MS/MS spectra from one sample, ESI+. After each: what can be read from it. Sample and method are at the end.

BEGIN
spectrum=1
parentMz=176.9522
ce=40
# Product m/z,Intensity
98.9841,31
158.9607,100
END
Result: Reads as inorganic or metal-containing ion. Confidence 0.80. The spectrum may be mixed. Eluted at 11.3 min.

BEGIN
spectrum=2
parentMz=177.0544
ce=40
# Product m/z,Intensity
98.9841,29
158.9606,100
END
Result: Likely calcium adduct ion: CaC4H13N2O3+. Confidence 0.64. The spectrum may be mixed. Eluted at 11.4 min.

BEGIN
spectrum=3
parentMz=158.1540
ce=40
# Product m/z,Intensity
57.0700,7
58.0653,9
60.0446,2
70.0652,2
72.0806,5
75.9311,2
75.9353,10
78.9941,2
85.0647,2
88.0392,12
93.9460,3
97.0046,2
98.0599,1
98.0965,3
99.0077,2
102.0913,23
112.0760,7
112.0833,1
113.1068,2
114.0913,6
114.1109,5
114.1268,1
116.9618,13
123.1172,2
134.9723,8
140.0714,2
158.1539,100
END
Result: Losses from the precursor: C4H8 to 102.0913. Peaks explained: 102.0913 C5H12NO+, 58.0653 C3H8N+, 57.0700 C4H9+. Ion C9H20NO+, likely [M+H]+ of C9H19NO; structure open. Eluted at 11.4 min.

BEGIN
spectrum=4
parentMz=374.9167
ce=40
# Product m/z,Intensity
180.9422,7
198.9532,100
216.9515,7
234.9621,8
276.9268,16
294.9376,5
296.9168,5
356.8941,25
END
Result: Reads as inorganic or metal-containing ion. Confidence 0.80. Eluted at 11.4 min.

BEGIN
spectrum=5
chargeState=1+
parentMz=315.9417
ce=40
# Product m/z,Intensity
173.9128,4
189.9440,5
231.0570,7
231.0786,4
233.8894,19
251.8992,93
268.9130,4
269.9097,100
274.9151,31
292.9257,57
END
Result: Reads as inorganic or metal-containing ion. Confidence 0.80. Eluted at 11.4 min.

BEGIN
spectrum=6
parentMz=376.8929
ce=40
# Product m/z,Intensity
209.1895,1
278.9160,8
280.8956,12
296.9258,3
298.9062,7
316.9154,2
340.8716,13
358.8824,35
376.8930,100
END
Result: Reads as inorganic or metal-containing ion. Confidence 0.80. Eluted at 11.4 min.

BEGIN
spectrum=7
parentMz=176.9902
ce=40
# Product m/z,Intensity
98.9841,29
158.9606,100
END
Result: Reads as inorganic or metal-containing ion. Confidence 0.80. The spectrum may be mixed. Eluted at 11.4 min.

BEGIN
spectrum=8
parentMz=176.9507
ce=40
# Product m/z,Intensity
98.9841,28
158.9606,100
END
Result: Reads as inorganic or metal-containing ion. Confidence 0.80. The spectrum may be mixed. Eluted at 11.4 min.

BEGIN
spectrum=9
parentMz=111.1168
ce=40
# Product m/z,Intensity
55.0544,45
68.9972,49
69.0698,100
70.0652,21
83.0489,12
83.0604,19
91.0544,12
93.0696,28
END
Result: Losses from the precursor: C3H6 to 69.0698, C4H8 to 55.0544. Fragments with one fitting formula: 69.0698 C5H9+, 55.0544 C4H7+. The spectrum may be mixed. Eluted at 11.4 min.

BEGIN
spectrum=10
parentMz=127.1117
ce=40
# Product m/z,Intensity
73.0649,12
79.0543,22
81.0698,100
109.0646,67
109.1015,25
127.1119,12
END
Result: Losses from the precursor: H2O to 109.1015, C2H6O to 81.0698. Ion C8H15O+, likely [M+H]+ of C8H14O; structure open. Confidence 0.90. Eluted at 11.4 min.

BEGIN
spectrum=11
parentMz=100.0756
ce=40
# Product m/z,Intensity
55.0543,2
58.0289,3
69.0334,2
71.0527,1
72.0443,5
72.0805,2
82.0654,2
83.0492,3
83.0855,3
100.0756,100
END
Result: Losses from the precursor: NH3 to 83.0492, CO to 72.0805, C2H4 to 72.0443, C3H6 to 58.0289. Fragments: 72.0443 C3H6NO+, 58.0289 C2H4NO+. Ion C5H10NO+, likely [M+H]+ of C5H9NO; structure open. Confidence 0.86. Eluted at 11.4 min.
Candidates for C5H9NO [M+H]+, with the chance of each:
  Butyl isocyanate, CCCCN=C=O: 0.08
  4-ethylazetidin-2-one, CCC1CC(=O)N1: 0.07
  not listed: 0.85

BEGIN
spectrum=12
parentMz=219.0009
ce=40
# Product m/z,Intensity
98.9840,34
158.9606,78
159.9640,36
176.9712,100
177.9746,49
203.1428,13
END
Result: Reads as inorganic or metal-containing ion. Confidence 0.80. Eluted at 11.4 min.

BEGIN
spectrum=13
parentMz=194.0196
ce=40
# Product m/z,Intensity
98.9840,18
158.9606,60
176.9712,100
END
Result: Reads as inorganic or metal-containing ion. Confidence 0.80. The spectrum may be mixed. Eluted at 11.4 min.

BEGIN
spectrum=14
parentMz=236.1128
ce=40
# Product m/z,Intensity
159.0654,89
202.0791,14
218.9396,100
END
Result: Best ion formula, uncertain: C9H18NO6+. Eluted at 11.4 min.

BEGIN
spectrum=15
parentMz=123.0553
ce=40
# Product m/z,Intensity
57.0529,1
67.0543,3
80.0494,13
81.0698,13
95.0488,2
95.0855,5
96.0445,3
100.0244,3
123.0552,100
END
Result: Losses from the precursor: HCN to 96.0445, HNCO to 80.0494. Likely Nicotinamide, NC(=O)c1cccnc1 or a close isomer (C6H6N2O, [M+H]+). Eluted at 11.4 min.

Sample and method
Mass spectrometer: Thermo Q Exactive HF-X Orbitrap
Run type: pooled QC
Method: data-dependent MS/MS, positive mode
Sample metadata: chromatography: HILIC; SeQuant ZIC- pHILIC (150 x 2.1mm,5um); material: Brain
Study: Balancing brain metabolic states during sickness and recovery sleep
Accession: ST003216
